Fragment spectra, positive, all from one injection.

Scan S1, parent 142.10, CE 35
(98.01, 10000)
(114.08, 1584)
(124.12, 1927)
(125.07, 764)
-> The ion is C6H12N3O+. This scan alone may not settle the call. Eluted at 799 s.

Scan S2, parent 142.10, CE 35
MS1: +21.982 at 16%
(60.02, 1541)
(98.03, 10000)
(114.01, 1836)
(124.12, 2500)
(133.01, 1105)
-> Ion formula probably C6H12N3O+. This scan alone may not settle the call. Eluted at 819 s.

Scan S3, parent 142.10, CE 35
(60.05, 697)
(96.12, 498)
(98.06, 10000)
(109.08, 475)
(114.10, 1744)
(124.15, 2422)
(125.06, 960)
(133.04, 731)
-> Ion formula probably C6H12N3O+. This scan alone may not settle the call. Eluted at 812 s.

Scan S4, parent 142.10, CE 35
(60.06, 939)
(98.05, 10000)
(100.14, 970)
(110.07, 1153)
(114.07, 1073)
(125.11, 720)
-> Ion formula probably C6H12N3O+. This scan alone may not settle the call. Eluted at 804 s.

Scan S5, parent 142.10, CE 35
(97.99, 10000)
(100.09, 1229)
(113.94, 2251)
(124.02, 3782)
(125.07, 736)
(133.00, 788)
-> Ion formula probably C6H12N3O+. This scan alone may not settle the call. Eluted at 808 s.

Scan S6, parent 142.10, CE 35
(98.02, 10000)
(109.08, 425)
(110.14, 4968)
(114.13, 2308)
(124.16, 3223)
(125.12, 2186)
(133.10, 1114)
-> Ion formula probably C6H12N3O+. This scan alone may not settle the call. Eluted at 815 s.

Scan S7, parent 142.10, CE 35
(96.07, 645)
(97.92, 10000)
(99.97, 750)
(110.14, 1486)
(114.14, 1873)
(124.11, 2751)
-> The ion is C6H12N3O+. This scan alone may not settle the call. Eluted at 802 s.

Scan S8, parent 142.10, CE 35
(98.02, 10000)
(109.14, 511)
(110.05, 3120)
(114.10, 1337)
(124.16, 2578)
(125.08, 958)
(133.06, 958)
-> Ion formula probably C6H12N3O+. This scan alone may not settle the call. Eluted at 816 s.

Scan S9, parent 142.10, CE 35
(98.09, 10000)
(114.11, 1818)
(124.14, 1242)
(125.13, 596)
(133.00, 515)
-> Ion formula probably C6H12N3O+. This scan alone may not settle the call. Eluted at 786 s.

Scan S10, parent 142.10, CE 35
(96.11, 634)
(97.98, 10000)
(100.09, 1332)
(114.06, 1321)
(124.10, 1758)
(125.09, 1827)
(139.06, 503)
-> Ion formula probably C6H12N3O+. This scan alone may not settle the call. Eluted at 791 s.

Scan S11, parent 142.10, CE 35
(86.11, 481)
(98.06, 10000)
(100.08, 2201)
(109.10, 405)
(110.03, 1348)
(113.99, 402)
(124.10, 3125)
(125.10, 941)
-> Ion formula probably C6H12N3O+. This scan alone may not settle the call. Eluted at 806 s.

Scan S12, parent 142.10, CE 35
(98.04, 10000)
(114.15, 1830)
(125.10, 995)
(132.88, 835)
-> The ion is C6H12N3O+. This scan alone may not settle the call. Eluted at 795 s.

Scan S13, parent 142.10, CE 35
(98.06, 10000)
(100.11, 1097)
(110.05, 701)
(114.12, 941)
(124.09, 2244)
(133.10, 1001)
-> The ion is C6H12N3O+. This scan alone may not settle the call. Eluted at 825 s.

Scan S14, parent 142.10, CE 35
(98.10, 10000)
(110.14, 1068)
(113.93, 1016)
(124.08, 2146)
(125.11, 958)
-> The ion is C6H12N3O+. This scan alone may not settle the call. Eluted at 821 s.

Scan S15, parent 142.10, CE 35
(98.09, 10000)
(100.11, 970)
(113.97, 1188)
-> The ion is C6H12N3O+. This scan alone may not settle the call. Eluted at 801 s.

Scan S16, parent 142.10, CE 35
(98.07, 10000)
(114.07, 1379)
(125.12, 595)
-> C6H12N3O+; most likely C6H11N3O as [M+H]+. No structure assigned. Eluted at 797 s.

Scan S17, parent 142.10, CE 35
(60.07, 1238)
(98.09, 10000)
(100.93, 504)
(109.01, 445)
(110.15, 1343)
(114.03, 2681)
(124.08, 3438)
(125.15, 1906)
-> Ion formula probably C6H12N3O+. This scan alone may not settle the call. Eluted at 810 s.

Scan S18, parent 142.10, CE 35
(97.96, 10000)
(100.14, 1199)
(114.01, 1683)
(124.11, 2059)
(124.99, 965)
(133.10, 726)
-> Ion formula probably C6H12N3O+. This scan alone may not settle the call. Eluted at 788 s.

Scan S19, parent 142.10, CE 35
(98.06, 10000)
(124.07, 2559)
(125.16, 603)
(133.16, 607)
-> Ion formula probably C6H12N3O+. This scan alone may not settle the call. Eluted at 793 s.

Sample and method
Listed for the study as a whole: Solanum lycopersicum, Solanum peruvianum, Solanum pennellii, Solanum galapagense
Mass spectrometer: LTQ-FT (Thermo Fisher Scientific)
Sample metadata: cultivar: LA0372; tissue: fruit; organism: Solanum peruvianum
Dataset: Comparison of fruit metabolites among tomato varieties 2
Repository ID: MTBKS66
